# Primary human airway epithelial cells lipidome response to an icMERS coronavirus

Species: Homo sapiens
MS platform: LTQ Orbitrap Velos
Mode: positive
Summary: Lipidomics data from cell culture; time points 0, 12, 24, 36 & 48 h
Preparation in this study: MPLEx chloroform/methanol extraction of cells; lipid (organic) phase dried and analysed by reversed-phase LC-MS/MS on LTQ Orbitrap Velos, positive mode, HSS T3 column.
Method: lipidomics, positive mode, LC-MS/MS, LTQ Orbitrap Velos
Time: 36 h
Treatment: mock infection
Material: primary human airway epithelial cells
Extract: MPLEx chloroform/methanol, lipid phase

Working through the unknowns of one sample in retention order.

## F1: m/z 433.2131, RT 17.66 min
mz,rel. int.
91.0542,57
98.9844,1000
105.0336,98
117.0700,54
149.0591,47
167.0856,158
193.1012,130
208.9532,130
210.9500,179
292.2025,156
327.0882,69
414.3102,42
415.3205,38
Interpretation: By mass alone: 117.0700 C9H9+, 91.0542 C7H7+.

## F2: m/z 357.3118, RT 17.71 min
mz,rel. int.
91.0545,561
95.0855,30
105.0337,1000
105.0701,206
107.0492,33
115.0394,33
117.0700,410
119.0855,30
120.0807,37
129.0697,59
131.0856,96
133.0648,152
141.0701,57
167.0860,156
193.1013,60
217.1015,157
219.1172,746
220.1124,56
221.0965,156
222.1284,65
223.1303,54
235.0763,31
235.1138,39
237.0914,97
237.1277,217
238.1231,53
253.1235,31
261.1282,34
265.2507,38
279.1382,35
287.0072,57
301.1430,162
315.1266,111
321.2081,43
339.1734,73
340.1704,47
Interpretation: By mass alone: 141.0701 C11H9+, 131.0856 C10H11+, 129.0697 C10H9+, 117.0700 C9H9+, 105.0701 C8H9+, 91.0545 C7H7+.

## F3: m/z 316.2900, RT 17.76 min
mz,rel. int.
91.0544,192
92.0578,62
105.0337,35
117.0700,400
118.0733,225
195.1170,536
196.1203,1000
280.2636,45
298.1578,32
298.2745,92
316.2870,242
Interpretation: By mass alone: 91.0544 C7H7+.

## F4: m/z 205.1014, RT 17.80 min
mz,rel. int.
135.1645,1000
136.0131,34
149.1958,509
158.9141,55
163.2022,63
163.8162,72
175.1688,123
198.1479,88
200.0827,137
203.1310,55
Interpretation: Ion formula probably C16H13+. This ion alone may not settle the call. Some main peaks are unassigned, so the spectrum may be mixed.

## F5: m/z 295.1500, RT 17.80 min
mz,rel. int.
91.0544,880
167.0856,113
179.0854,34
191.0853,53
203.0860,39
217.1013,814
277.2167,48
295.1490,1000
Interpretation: Ion formula probably C23H19+. Confidence 0.77.
Annotated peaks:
91.0544 C7H7+
167.0856 C13H11+ (loss of C10H8)
191.0853 C15H11+ (loss of C8H8)
203.0860 C16H11+ (loss of C7H8)
217.1013 C17H13+ (loss of C6H6)
295.1490 C23H19+ (precursor)

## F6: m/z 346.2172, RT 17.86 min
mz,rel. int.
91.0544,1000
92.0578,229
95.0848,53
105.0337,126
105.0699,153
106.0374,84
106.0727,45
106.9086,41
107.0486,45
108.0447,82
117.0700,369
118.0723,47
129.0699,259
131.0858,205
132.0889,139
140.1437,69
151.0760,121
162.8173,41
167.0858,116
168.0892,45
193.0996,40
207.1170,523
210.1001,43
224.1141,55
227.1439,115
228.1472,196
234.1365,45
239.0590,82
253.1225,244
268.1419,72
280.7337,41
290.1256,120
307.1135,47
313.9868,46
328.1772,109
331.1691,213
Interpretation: Ion formula probably C24H28NO+. Confidence 0.63.
Annotated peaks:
91.0544 C7H7+
95.0848 C7H11+
105.0337 C7H5O+
105.0699 C8H9+
107.0486 C7H7O+
117.0700 C9H9+
129.0699 C10H9+
131.0858 C10H11+
167.0858 C13H11+ (loss of C11H17NO)
207.1170 C16H15+ (loss of C8H13NO)
227.1439 C16H19O+ (loss of C8H9N)

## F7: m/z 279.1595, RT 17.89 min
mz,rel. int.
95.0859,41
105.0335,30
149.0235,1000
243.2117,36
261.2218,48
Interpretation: Likely formula C16H22O4 ([M+H]+, ion C16H23O4+). Confidence 0.96.
Annotated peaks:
95.0859 C7H11+ (loss of C9H12O4)
149.0235 C8H5O3+ (loss of C8H18O)
Candidates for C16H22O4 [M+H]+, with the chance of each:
Dibutyl phthalate, CCCCOC(=O)c1ccccc1C(=O)OCCCC, p=0.30
Diisobutyl phthalate, CC(C)COC(=O)c1ccccc1C(=O)OCC(C)C, p=0.07
MEHP, CCCCC(CC)COC(=O)c1ccccc1C(=O)O, p=0.05
not listed, p=0.58

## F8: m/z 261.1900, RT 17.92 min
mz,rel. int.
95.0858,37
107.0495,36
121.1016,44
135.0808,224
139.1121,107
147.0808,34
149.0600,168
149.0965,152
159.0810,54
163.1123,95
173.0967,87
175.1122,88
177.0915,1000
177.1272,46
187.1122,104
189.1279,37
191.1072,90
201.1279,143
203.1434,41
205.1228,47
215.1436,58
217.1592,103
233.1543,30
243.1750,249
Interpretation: Not annotated.

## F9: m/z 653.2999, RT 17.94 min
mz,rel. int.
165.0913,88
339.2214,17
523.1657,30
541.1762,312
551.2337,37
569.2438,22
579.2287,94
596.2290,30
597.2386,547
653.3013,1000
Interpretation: Losses from the precursor: C4H8 to 597.2386. Tentative formulas, best first: C40H42N2NaO5+ 0.35; C42H41N2O5+ 0.13.

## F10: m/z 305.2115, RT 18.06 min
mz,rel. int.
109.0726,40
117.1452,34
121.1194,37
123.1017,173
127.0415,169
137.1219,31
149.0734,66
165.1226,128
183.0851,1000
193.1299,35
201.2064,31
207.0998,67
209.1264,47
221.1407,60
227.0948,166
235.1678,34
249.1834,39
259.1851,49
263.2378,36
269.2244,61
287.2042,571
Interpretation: Ion formula C19H29O3+; adduct and structure open. A better scan would help confirm this. Some main peaks are unassigned, so the spectrum may be mixed.

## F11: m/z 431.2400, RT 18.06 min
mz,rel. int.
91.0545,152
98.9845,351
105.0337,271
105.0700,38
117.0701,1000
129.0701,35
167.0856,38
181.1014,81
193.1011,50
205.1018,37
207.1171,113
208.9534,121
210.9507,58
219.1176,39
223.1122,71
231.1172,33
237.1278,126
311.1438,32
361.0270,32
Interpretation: By mass alone: 117.0701 C9H9+, 91.0545 C7H7+. Tentative formulas, best first: C18H40O9P+ 0.24.

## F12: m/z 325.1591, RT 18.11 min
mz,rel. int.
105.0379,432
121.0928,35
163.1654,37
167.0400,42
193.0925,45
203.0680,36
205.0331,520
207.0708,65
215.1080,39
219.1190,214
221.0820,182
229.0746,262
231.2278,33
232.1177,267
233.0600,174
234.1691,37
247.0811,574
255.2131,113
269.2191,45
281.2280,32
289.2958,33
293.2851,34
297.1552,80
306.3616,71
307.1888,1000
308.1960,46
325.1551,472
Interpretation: Ion formula C24H21O+; adduct and structure open. A better scan would help confirm this. Some main peaks are unassigned, so the spectrum may be mixed.

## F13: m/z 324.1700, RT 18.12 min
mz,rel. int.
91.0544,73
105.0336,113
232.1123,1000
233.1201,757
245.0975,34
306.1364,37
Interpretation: Tentative formulas, best first: C19H22N3O2+ 0.71. If right, neutral C19H21N3O2, [M+H]+. Assuming C19H22N3O2+: peaks explained: 232.1123 C17H14N+, 105.0336 C7H5O+, 91.0544 C7H7+.

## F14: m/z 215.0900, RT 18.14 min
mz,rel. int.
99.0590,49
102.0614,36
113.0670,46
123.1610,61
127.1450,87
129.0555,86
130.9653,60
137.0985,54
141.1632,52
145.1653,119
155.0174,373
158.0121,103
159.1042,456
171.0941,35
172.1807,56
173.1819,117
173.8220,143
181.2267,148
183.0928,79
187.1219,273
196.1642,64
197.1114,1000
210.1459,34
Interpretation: No annotation.

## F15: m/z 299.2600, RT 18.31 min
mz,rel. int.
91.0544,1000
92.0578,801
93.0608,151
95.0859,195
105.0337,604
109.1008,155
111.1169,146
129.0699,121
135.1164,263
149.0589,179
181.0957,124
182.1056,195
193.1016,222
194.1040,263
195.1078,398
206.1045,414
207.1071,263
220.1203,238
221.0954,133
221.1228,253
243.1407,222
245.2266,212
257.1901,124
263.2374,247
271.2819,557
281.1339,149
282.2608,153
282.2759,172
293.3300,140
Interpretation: By mass alone: 111.1169 C8H15+, 95.0859 C7H11+, 91.0544 C7H7+.
